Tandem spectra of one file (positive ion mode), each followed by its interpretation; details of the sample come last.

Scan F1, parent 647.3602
163.0733;3195 C6H7N6+ | 177.0901;2066 C11H13O2+ | 190.0213;1240
207.0982;7187 | 225.1105;3879 | 239.1322;1892
256.1179;1033 | 271.1447;1193 C16H19N2O2+ | 272.8764;1304
283.1501;9999 | 284.1565;2146 | 286.0204;1304
299.1838;1097 | 315.1782;2878 | 316.8120;1892
319.9741;1081 | 330.9907;1193 | 345.1855;1781
352.9747;2130 | 359.2039;5820 | 377.2215;2098
474.9350;1208 | 505.2391;1144 | 511.8757;1256
541.2540;1224 | 553.2872;1415 C22H37N10O7+ loss of C2H10N2O2 | 583.3062;5898 C22H39N12O7+ loss of C2H8O2
584.2598;1526 | 585.3187;1383 C22H41N12O7+ loss of C2H6O2 | 586.3279;1844
597.3168;1717 | 615.3375;7441 | 616.3303;4929
629.3465;1208 C24H45N12O8+ loss of H2O | 629.4028;1256 | 645.0092;1113
[M+H]+ of C24H46N12O9; best candidate, uncertain: COCN(COC)c1nc(NCOCNc2nc(N(COC)COC)nc(N(COC)COC)n2)nc(N(COC)COC)n1. A better scan would help confirm this. Estimated probability 0.52. tR 4.4 min.
Candidates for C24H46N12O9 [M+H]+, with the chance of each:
COCN(COC)c1nc(NCOCNc2nc(N(COC)COC)nc(N(COC)COC)n2)nc(N(COC)COC)n1: 52%
other: 48%

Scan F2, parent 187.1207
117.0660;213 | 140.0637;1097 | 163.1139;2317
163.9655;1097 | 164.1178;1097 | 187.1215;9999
Ion formula probably C10H16N2Na+. Another ion of the same compound would help confirm this. tR 4.2 min.

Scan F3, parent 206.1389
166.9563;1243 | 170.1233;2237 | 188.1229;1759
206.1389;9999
Ion formula probably C9H20NO4+. tR 4.1 min.

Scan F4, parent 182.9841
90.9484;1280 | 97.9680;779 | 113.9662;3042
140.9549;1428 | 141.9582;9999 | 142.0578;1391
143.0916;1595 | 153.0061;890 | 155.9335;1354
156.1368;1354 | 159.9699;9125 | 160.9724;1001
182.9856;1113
Reads as inorganic or metal-containing ion. Estimated probability 0.80. tR 4.0 min.

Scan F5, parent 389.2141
177.0857;9936 | 178.0917;1196 | 207.0971;5727 C7H15N2O5+ loss of C8H14N4O
208.1051;658 | 223.1289;531 | 253.1447;1355
279.0999;634 | 283.0514;372 | 283.1512;9999 C11H19N6O3+ loss of C4H10O3
284.1519;879 | 285.1558;935 | 295.2281;515
302.1729;491 C13H24N3O5+ loss of C2H5N3O | 312.0982;404 | 313.1505;499 C13H21N4O5+ loss of C2H8N2O
329.1866;1180 | 334.9675;444 | 359.2047;2140 C14H27N6O5+ loss of CH2O
360.2122;523 | 361.2096;348 | 367.1280;578
377.2138;420
Likely formula C15H28N6O6 ([M+H]+, ion C15H29N6O6+). Estimated probability 0.74. tR 4.0 min.
Candidates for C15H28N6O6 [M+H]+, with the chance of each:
COCN(COC)c1nc(N(COC)COC)nc(N2COC(C)OC2)n1: 9%
COCN(CC=O)c1nc(N(COC)COC)nc(N(COC)COC)n1: 6%
other: 85%

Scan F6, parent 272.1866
103.0739;493 | 109.1059;1084 | 134.0200;702
137.1004;561 | 139.0726;359 | 151.1175;620
167.0015;508 | 191.1430;770 C13H19O+ loss of CH7NO3 | 195.1375;5771 C12H19O2+ loss of C2H7NO2
195.1699;635 | 196.1423;1024 | 214.9162;329
221.1159;127 | 225.9193;501 | 228.1953;785 C13H26NO2+ loss of CO2
247.9986;359 | 250.9313;613 | 255.1597;9999 C14H23O4+ loss of NH3
256.1643;3117 | 266.9096;314 | 269.9226;456
272.1830;658 precursor
Ion formula probably C14H26NO4+. A better scan would help confirm this. Estimated probability 0.84. tR 4.4 min.

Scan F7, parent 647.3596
163.0737;3088 C8H9N3O+• | 163.0990;796 | 177.0881;5663
178.0906;1509 | 195.0979;2756 | 207.1002;8183
208.1027;2661 | 225.1077;3076 | 239.1270;3491 C13H19O4+
253.1483;820 | 270.1408;903 | 283.1505;9999
284.1518;1341 | 285.1650;1509 | 315.1714;796
329.1855;1128 | 342.8297;1081 | 359.2083;2031
360.2021;986 C18H26N5O3+ | 375.0981;879 | 377.2152;1520
378.2220;903 | 425.9254;855 | 456.7501;1021
475.2266;867 | 505.8262;796 | 522.2939;843
539.2776;879 | 583.3066;3718 C22H39N12O7+ loss of C2H8O2 | 583.3770;998
584.2926;950 C22H38N11O8+ loss of C2H9NO | 585.3284;2578 | 597.3179;3906 C23H41N12O7+ loss of CH6O2
615.3283;9013 C23H43N12O8+ loss of CH4O | 616.3376;2815 C23H44N12O8+• | 616.4101;903
Likely formula C24H46N12O9 ([M+H]+, ion C24H47N12O9+). A better scan would help confirm this. Estimated probability 0.82. tR 4.4 min.
Candidates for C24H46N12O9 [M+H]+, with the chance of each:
COCN(COC)c1nc(NCOCNc2nc(N(COC)COC)nc(N(COC)COC)n2)nc(N(COC)COC)n1: 45%
other: 55%

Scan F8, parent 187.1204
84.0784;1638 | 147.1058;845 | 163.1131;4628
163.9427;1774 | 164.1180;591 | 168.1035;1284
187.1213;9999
Composition C10H16N2Na+; not identified further. Another ion of the same compound would help confirm this. tR 4.2 min.

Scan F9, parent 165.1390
82.0766;1398 | 96.0831;1504 | 111.1170;9999 C8H15+ loss of C2H2N2
112.1187;1327 | 122.1061;1734 | 125.9870;903
138.1256;4531
Likely formula C10H16N2 ([M+H]+, ion C10H17N2+). A better scan would help confirm this. Estimated probability 0.76. tR 4.1 min.
Candidates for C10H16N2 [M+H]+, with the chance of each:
2,5-diisocyano-2,5-dimethylhexane, [C-]#[N+]C(C)(C)CCC(C)(C)[N+]#[C-]: 25%
1,8-diisocyanooctane, [C-]#[N+]CCCCCCCC[N+]#[C-]: 11%
2,2,5,5-tetramethylhexanedinitrile, CC(C)(C#N)CCC(C)(C)C#N: 8%
2,5-diisocyano-2,4-dimethylhexane, [C-]#[N+]C(C)C(C)CC(C)(C)[N+]#[C-]: 4%
other: 52%

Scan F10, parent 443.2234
178.0924;895 | 207.0972;974 | 226.1021;884
228.1203;726 | 239.1312;646 | 265.0614;1074
266.7694;437 | 331.1722;795 | 337.1790;666 C9H26N6NaO6+ loss of C7H6O
366.1908;726 | 381.1859;1222 | 381.2628;636
382.1815;527 C15H27N4NaO6+• | 397.8522;467 | 400.7848;756
413.2272;636 | 425.3123;596 | 443.2194;9999 precursor
Likely formula C16H32N6O7 ([M+Na]+, ion C16H32N6NaO7+). A better scan would help confirm this. Estimated probability 0.79. tR 4.1 min.
Candidates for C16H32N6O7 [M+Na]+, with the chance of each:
COCOCN(COC)c1nc(N(COC)COC)nc(N(COC)COC)n1: 22%
COCN(COC)c1nc(N(COC)COC)nc(N(COC)COCCO)n1 (in silico): 10%
other: 68%

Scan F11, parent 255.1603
99.1203;283 | 109.0980;755 | 113.0385;356
135.0705;287 | 135.1181;225 | 137.0966;124
139.0747;840 C8H11O2+ loss of C6H12O2 | 149.0213;279 | 149.1325;252
151.1133;306 | 151.1477;864 C11H19+ loss of C3H4O4 | 165.1645;542 C12H21+ loss of C2H2O4
167.1085;318 | 167.1390;565 | 170.0475;263
176.1531;554 | 177.1167;275 | 191.1407;186
193.1602;569 | 195.1382;9999 C12H19O2+ loss of C2H4O2 | 195.8773;197
196.0968;372 | 196.1411;1754 | 199.1063;403
226.9742;182 | 237.1469;128 | 239.1507;174
255.1579;7529 precursor
Likely formula C14H22O4 ([M+H]+, ion C14H23O4+). A better scan would help confirm this. Estimated probability 0.73. tR 4.4 min.

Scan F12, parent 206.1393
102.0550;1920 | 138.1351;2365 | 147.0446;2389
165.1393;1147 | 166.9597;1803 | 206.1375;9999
Ion formula probably C9H20NO4+. A better scan would help confirm this. tR 4.2 min.

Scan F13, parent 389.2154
93.0585;516 | 135.1015;867 C6H15O3+ | 177.0873;8647
177.1196;495 | 178.0858;774 C10H12NO2+ | 195.0935;227
207.0993;9999 C8H11N6O+ loss of C7H18O5 | 208.1008;1888 | 209.1555;795
251.1090;588 C6H15N6O5+ loss of C9H14O | 253.1454;506 | 254.7555;175
256.7677;237 | 269.1429;1083 | 269.1791;712
283.1517;6025 C11H19N6O3+ loss of C4H10O3 | 284.1443;506 | 301.1707;877
313.1646;898 | 329.1879;1744 | 330.1937;1197
332.0880;598 | 344.1815;536 | 357.2434;991
359.2037;1332 C14H27N6O5+ loss of CH2O | 377.2127;619
Likely formula C15H28N6O6 ([M+H]+, ion C15H29N6O6+). Estimated probability 0.73. tR 4.1 min.
Candidates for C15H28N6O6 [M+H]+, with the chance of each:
COCN(COC)c1nc(N(COC)COC)nc(N2COC(C)OC2)n1: 9%
COCN(CC=O)c1nc(N(COC)COC)nc(N(COC)COC)n1: 6%
other: 85%

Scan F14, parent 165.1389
111.1175;9999 C8H15+ loss of C2H2N2 | 117.0735;1150 | 138.1259;7909
165.1388;2379 precursor
Likely formula C10H16N2 ([M+H]+, ion C10H17N2+). Estimated probability 0.89. tR 4.2 min.
Candidates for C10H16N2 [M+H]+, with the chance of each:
2,4-diisocyano-2,3,3-trimethylpentane, [C-]#[N+]C(C)C(C)(C)C(C)(C)[N+]#[C-]: 9%
2,5-diisocyano-2,5-dimethylhexane, [C-]#[N+]C(C)(C)CCC(C)(C)[N+]#[C-]: 9%
2,5-diisocyano-2,4-dimethylhexane, [C-]#[N+]C(C)C(C)CC(C)(C)[N+]#[C-]: 4%
other: 78%

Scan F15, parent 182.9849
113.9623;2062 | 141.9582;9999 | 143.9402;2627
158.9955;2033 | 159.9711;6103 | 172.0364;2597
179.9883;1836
Reads as inorganic or metal-containing ion. Estimated probability 0.80. tR 4.3 min.

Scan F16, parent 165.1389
82.0637;4599 | 96.0800;2435 C6H10N+ loss of C4H7N | 111.1182;6215
111.9569;242 | 112.1214;1543 | 125.9885;756
138.1274;9999 C9H16N+ loss of HCN | 139.1363;2646 | 142.9700;1225
Likely formula C10H16N2 ([M+H]+, ion C10H17N2+). A better scan would help confirm this. Estimated probability 0.76. tR 4.2 min.

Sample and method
Sample origin: Homo sapiens
Instrument: maXis
Study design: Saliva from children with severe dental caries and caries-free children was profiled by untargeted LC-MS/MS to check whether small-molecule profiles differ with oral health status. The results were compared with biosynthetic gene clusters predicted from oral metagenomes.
Material: saliva
Dentition stage: Primary
Extract: methanol-water (4:1)
Method: C18 reverse phase, ESI positive, maXis
Clinical group: healthy, caries free
Data set: Children Saliva
